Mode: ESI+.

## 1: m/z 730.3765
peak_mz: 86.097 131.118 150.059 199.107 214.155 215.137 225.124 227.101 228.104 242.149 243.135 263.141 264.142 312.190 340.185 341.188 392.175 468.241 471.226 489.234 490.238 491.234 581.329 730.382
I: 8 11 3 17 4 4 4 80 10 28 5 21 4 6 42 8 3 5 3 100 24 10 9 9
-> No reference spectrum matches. No formula scored well. Fragments with one fitting formula: 131.118 C6H15N2O+, 86.097 C5H12N+. RT = 3.5 min

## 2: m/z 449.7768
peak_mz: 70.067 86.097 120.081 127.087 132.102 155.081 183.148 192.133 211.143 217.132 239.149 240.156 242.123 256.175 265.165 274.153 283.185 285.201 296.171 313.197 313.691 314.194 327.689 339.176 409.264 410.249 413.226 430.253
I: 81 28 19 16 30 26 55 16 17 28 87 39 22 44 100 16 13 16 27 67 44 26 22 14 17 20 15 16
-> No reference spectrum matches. No formula scored well. Fragments with one fitting formula: 120.081 C8H10N+, 86.097 C5H12N+. Commonly read as 120.081 (phenylalanine immonium), 86.097 (leucine or isoleucine immonium), though other structures fit. RT = 4.0 min

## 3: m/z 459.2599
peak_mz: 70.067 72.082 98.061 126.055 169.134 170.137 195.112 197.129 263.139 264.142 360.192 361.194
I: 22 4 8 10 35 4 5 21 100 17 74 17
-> The ion is C24H35N4O5+. A better scan would help confirm this. RT = 3.4 min

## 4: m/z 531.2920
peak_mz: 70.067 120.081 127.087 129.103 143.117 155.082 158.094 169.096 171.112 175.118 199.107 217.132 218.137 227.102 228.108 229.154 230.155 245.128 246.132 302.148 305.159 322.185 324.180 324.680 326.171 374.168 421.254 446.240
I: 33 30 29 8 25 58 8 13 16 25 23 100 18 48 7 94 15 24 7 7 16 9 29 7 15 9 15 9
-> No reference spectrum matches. No formula scored well. Fragments with one fitting formula: 127.087 C6H11N2O+, 120.081 C8H10N+. Commonly read as 120.081 (phenylalanine immonium), though other structures fit. RT = 3.8 min

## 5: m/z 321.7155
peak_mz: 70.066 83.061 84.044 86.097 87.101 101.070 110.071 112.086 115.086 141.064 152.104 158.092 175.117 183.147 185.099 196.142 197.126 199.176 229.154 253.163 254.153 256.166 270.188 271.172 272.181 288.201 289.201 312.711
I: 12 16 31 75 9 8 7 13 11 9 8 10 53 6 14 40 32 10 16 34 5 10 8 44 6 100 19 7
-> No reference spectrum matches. No formula scored well. Fragments with one fitting formula: 110.071 C5H8N3+, 86.097 C5H12N+, 84.044 C4H6NO+, 83.061 C4H7N2+, 70.066 C4H8N+. Commonly read as 86.097 (leucine or isoleucine immonium), 84.044 (glutamate or glutamine fragment), though other structures fit. RT = 3.5 min

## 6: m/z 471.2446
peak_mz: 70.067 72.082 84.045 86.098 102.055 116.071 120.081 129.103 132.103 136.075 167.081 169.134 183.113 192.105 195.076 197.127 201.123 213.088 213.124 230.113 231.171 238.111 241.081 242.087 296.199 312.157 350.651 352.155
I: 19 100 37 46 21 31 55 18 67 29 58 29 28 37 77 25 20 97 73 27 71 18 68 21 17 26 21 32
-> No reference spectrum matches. No formula scored well. Fragments with one fitting formula: 169.134 C9H17N2O+, 132.103 C6H14NO2+, 129.103 C6H13N2O+, 116.071 C5H10NO2+, 102.055 C4H8NO2+, 84.045 C4H6NO+. Commonly read as 84.045 (glutamate or glutamine fragment), though other structures fit. RT = 3.4 min

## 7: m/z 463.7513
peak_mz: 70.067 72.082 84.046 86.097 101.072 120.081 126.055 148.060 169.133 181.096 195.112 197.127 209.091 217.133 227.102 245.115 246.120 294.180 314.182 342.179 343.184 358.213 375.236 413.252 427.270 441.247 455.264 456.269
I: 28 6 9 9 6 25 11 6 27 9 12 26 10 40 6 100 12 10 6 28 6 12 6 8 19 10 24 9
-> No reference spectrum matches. No formula scored well. Fragments with one fitting formula: 126.055 C6H8NO2+, 120.081 C8H10N+, 101.072 C4H9N2O+, 86.097 C5H12N+. Commonly read as 120.081 (phenylalanine immonium), though other structures fit. RT = 3.7 min

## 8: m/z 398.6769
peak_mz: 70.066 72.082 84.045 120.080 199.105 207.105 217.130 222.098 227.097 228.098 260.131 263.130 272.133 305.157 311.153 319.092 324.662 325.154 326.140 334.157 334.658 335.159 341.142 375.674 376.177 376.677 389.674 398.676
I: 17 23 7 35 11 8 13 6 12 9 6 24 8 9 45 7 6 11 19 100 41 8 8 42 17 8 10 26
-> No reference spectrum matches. No formula scored well. Fragments with one fitting formula: 84.045 C4H6NO+, 70.066 C4H8N+. Commonly read as 70.066 (proline immonium), though other structures fit. RT = 3.5 min

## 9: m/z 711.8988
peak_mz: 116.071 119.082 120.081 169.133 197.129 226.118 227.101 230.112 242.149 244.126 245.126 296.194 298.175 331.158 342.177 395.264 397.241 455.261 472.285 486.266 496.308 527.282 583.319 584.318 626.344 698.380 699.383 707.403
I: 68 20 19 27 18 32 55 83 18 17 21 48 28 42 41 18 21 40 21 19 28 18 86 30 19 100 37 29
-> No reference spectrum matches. No formula scored well. Fragments with one fitting formula: 120.081 C8H10N+, 119.082 C4H11N2O2+, 116.071 C5H10NO2+. Commonly read as 120.081 (phenylalanine immonium), though other structures fit. RT = 4.3 min

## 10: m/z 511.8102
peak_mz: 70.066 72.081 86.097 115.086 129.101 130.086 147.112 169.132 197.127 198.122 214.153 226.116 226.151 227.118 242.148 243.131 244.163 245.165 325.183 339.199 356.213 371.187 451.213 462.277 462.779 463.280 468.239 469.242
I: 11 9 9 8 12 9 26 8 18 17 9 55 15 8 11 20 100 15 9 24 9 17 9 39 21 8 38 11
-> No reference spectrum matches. No formula scored well. Fragments with one fitting formula: 86.097 C5H12N+, 72.081 C4H10N+, 70.066 C4H8N+. RT = 3.5 min

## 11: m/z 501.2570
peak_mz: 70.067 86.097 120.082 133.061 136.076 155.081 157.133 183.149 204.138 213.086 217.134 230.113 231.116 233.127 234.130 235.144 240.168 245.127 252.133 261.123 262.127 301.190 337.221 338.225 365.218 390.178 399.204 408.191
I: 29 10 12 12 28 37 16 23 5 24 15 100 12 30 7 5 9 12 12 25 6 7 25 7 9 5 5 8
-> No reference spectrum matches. No formula scored well. Fragments with one fitting formula: 120.082 C8H10N+, 86.097 C5H12N+. RT = 3.7 min

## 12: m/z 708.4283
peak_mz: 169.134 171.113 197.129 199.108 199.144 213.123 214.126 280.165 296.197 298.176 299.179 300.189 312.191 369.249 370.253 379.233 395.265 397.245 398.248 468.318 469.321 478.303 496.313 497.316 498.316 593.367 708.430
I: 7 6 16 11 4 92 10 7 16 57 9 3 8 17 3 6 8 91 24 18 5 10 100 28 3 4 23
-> Likely CC(C)C(NC(=O)C(NC(=O)C1CCCN1C(=O)C(N)C(C)O)C(C)C)C(=O)NC(C(=O)N1CCCC1C(=O)N1CCCC1C(=O)O)C(C)C or a close isomer (C34H57N7O9, [M+H]+). Likely class: Polypeptides. Estimated probability 0.79. RT = 3.3 min.
Assigned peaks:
- m/z 169.134 C9H17N2O+
- m/z 171.113 C8H15N2O2+
- m/z 197.129 C10H17N2O2+
- m/z 199.108 C7H13N5O2+•
- m/z 213.123 C8H15N5O2+•
- m/z 379.233 C14H31N6O6+
- m/z 397.245 C18H37O9+
- m/z 496.313 C19H42N7O8+
- m/z 708.430 precursor
Candidates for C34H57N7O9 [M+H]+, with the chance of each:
- CC(C)C(NC(=O)C(NC(=O)C1CCCN1C(=O)C(N)C(C)O)C(C)C)C(=O)NC(C(=O)N1CCCC1C(=O)N1CCCC1C(=O)O)C(C)C (79%)
- other (21%)

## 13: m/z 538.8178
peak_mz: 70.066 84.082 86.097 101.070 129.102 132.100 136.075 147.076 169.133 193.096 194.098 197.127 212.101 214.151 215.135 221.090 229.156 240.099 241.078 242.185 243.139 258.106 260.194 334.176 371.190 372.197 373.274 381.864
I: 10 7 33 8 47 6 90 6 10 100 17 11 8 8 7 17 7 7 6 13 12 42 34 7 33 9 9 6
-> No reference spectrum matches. No formula scored well. Fragments with one fitting formula: 86.097 C5H12N+, 84.082 C5H10N+. Commonly read as 86.097 (leucine or isoleucine immonium), though other structures fit. RT = 4.3 min

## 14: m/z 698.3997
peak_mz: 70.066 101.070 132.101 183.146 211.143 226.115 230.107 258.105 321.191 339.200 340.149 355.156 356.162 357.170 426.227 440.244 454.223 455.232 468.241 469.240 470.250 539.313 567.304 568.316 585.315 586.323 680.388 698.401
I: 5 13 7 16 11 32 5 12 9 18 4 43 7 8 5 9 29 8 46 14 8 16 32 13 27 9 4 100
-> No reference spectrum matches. No formula scored well. Fragments with one fitting formula: 70.066 C4H8N+. RT = 3.5 min

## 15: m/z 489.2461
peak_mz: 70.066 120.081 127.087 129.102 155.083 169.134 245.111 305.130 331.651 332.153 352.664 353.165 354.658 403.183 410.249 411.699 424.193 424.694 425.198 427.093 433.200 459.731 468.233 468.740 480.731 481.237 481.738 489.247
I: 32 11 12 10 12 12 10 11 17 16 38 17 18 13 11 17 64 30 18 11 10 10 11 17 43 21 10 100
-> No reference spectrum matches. No formula scored well. Fragments with one fitting formula: 155.083 C7H11N2O2+, 127.087 C6H11N2O+. RT = 3.7 min

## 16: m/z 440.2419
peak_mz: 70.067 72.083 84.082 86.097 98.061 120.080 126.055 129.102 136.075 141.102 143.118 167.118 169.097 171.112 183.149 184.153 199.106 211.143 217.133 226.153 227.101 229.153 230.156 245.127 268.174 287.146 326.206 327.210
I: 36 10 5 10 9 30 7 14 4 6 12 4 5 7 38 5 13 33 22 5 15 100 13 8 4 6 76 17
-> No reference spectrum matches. No formula scored well. Fragments with one fitting formula: 98.061 C5H8NO+, 86.097 C5H12N+. RT = 3.5 min

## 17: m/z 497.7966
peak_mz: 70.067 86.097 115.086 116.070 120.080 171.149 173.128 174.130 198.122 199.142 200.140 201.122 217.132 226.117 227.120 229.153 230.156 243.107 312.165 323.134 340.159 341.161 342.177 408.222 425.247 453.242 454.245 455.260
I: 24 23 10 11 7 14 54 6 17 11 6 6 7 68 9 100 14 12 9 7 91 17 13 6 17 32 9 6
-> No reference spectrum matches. No formula scored well. Fragments with one fitting formula: 86.097 C5H12N+. Commonly read as 86.097 (leucine or isoleucine immonium), though other structures fit. RT = 4.2 min

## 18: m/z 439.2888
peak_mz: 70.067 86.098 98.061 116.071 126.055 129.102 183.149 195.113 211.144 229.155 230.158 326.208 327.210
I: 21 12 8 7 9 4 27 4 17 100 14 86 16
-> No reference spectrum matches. No formula scored well. Fragments with one fitting formula: 126.055 C6H8NO2+, 116.071 C5H10NO2+, 98.061 C5H8NO+. RT = 3.4 min

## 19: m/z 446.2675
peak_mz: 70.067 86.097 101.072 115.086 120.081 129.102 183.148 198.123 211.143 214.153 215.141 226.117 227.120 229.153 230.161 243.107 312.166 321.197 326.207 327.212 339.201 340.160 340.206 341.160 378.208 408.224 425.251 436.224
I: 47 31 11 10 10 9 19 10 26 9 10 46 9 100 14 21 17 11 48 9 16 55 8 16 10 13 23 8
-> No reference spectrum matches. No formula scored well. Fragments with one fitting formula: 101.072 C4H9N2O+, 86.097 C5H12N+. Commonly read as 86.097 (leucine or isoleucine immonium), though other structures fit. RT = 3.7 min

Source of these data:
Source given for the study: food metagenome
Mass spectrometer: maXis
Preparation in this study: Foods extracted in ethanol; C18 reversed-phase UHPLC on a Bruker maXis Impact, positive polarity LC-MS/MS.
Material: food
Method: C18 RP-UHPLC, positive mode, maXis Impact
Dose: 10x dilution
Extract: ethanol
Dataset: FOOD Project - Plate 1
Repository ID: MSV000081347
